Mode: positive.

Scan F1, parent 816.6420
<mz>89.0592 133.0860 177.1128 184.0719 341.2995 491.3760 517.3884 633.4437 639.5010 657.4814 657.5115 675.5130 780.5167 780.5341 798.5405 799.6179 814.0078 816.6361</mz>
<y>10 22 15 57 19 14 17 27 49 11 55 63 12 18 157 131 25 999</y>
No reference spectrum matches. No confident formula. Mass differences fit NH3 to 799.6179. Low-mass fragments fit 89.0592 C4H9O2+. tR 4.0 min.

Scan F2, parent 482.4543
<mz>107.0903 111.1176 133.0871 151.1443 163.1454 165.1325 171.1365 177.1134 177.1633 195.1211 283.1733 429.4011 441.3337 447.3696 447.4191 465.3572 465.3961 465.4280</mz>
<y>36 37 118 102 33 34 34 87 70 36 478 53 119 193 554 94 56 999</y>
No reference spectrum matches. No confident formula. Mass differences fit NH3 to 465.4280, H2O + NH3 to 447.4191. tR 4.1 min.

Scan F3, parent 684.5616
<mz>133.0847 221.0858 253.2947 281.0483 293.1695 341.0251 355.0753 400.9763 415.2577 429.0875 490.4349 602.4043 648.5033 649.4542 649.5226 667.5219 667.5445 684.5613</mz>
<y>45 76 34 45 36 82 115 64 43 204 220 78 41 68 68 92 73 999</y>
Ion formula probably C36H78NO10+. This scan alone may not settle the call. tR 4.3 min.

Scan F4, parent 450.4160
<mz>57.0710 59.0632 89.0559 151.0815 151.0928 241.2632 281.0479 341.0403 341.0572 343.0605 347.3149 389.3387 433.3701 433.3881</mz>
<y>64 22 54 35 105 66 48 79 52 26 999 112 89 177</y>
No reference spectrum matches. No confident formula. Low-mass fragments fit 57.0710 C4H9+. tR 3.8 min.

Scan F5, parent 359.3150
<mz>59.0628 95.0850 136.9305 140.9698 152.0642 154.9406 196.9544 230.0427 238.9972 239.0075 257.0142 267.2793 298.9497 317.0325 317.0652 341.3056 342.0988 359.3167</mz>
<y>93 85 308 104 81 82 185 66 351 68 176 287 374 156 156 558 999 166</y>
Ion formula probably C21H43O4+. Some main peaks are unassigned, so the spectrum may be mixed. tR 3.8 min.

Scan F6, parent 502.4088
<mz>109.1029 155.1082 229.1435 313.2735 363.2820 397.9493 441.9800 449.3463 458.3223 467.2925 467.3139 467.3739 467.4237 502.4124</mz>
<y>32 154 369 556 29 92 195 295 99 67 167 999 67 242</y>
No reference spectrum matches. Ranked ion formulas (unconfirmed): C28H56NO6+, score 0.22. Mass differences fit H2O + NH3 to 467.3739. tR 3.8 min.

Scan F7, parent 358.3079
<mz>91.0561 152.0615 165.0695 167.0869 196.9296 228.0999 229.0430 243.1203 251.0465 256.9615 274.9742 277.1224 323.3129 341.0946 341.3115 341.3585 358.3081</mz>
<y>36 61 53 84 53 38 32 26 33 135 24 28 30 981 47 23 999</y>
The ion is C22H41NNaO+. Another ion of the same compound would help confirm this. Some main peaks are unassigned, so the spectrum may be mixed. tR 3.9 min.

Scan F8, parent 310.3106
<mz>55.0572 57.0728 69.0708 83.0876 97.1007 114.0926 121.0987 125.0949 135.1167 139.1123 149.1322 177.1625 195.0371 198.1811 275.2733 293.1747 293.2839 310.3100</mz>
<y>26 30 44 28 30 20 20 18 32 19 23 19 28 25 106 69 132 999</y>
Likely the lipid FA 20:1 amide (C20H39NO, [M+H]+). Estimated probability 0.76. tR 3.7 min.
Annotated peaks: m/z 310.3100 precursor; m/z 293.2839 C20H37O+ (NH3 lost); m/z 275.2733 C20H35+ (H2O + NH3 lost); m/z 149.1322 C11H17+; m/z 139.1123 C9H15O+; m/z 135.1167 C10H15+; m/z 97.1007 C7H13+; m/z 69.0708 C5H9+

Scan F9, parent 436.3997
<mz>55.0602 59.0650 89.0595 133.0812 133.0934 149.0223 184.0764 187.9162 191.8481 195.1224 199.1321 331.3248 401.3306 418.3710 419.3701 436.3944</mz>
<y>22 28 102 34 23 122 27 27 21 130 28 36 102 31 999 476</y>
The ion is C24H54NO5+. This scan alone may not settle the call. tR 3.7 min.

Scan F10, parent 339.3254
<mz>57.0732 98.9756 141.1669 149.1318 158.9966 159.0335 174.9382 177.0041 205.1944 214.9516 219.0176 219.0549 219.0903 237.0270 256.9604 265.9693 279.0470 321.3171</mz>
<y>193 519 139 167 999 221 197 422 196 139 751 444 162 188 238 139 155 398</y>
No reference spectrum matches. No confident formula. Mass differences fit H2O to 321.3171. tR 4.0 min.

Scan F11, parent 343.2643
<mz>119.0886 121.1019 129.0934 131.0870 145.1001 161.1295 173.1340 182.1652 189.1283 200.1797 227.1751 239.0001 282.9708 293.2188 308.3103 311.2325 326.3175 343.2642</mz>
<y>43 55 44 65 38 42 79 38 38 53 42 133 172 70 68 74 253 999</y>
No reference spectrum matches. No confident formula. Low-mass fragments fit 121.1019 C9H13+. tR 3.9 min.

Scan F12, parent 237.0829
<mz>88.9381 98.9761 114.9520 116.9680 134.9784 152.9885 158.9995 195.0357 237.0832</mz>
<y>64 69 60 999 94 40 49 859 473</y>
Reads as calcium adduct ion (CaC8H21O3S+). Estimated probability 0.93. tR 4.3 min.

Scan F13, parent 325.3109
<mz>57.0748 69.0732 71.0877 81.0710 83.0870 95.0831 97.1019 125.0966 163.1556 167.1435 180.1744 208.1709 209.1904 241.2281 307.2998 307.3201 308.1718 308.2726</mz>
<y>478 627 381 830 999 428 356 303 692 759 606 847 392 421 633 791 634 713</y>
Ion formula probably C21H41O2+. tR 3.8 min.

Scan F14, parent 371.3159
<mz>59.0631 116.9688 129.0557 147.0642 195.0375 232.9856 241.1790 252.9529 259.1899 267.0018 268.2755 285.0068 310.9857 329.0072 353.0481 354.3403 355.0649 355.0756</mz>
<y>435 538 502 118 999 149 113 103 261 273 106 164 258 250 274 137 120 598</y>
Ion formula probably C22H43O4+. This scan alone may not settle the call. Some main peaks are unassigned, so the spectrum may be mixed. tR 4.0 min.

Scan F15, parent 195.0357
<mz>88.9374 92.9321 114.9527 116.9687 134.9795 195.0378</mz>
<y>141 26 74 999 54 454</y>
Reads as inorganic or metal-containing ion. Estimated probability 0.80. tR 4.3 min.

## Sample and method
Source: Mus musculus
Method: positive ion mode
Material: Kidney
Genotype: db/db diabetic
Health: diabetic
Title: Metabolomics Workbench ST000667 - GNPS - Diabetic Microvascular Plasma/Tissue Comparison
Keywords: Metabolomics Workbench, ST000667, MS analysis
